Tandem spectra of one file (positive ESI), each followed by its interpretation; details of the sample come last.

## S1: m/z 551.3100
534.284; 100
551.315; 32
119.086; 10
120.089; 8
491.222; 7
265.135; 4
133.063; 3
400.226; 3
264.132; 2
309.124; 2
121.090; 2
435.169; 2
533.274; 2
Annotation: Precursor loses NH3 to 534.284. By mass alone: 119.086 C9H11+. Candidate ion formulas, none certain: C30H44N2NaO6+ (score 0.18, explains 75%); C33H41F2N2O3+ (score 0.14, explains 77%). It comes off at 2.2 min.

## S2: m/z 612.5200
577.482; 100 <C36H65O5+ (loss of H2O + NH3)>
595.493; 73 <C36H67O6+ (loss of NH3)>
559.474; 47 <C36H63O4+ (loss of 2 H2O + NH3)>
612.518; 28 <C36H70NO6+ precursor>
391.357; 10 <C26H47O2+>
279.232; 10 <C18H31O2+>
552.441; 10
435.346; 9
405.371; 7 <C27H49O2+>
295.193; 6
541.464; 5 <C36H61O3+ (loss of H9NO3)>
296.198; 5
523.440; 3
375.362; 3
297.240; 2
417.345; 2
463.379; 2
277.220; 2
Annotation: C36H70NO6+; most likely C36H66O6 as [M+NH4]+. No structure assigned. (p = 0.86). It comes off at 2.3 min.

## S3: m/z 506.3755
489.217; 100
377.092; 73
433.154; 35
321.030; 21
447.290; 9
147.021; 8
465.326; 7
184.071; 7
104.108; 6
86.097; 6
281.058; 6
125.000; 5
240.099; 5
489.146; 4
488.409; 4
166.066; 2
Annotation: By mass alone: 104.108 C5H14NO+, 86.097 C5H12N+. It comes off at 2.3 min.

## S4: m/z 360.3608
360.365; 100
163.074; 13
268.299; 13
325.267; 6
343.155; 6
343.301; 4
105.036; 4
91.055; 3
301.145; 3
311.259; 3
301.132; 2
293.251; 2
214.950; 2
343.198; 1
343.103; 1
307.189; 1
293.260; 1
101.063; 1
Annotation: Composition C25H46N+; not identified further. It comes off at 2.4 min.

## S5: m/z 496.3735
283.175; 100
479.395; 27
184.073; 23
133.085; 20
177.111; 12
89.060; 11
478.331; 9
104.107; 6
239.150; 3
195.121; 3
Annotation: By mass alone: 104.107 C5H14NO+, 89.060 C4H9O2+. It comes off at 2.4 min.

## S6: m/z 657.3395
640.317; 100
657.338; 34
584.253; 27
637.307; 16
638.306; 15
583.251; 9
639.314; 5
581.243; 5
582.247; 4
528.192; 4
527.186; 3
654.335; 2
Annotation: Candidate ion formulas, none certain: C39H44F3N4O2+ (score 0.09, explains 45%). It comes off at 2.6 min.

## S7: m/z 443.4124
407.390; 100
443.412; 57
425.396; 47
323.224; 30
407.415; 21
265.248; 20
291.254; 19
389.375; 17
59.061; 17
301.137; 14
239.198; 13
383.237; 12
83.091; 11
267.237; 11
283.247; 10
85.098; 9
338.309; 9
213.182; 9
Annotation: Precursor loses 2 H2O to 407.390. By mass alone: 59.061 C2H7N2+. It comes off at 3.0 min.

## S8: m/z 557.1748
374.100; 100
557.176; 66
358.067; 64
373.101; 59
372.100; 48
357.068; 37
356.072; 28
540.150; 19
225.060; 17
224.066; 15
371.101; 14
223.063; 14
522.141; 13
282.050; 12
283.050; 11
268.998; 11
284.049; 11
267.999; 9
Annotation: Candidate ion formulas, none certain: C23H33N4O8S2+ (score 0.25, explains 93%). It comes off at 3.0 min.

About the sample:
Method: positive mode
Run type: pooled QC
Project: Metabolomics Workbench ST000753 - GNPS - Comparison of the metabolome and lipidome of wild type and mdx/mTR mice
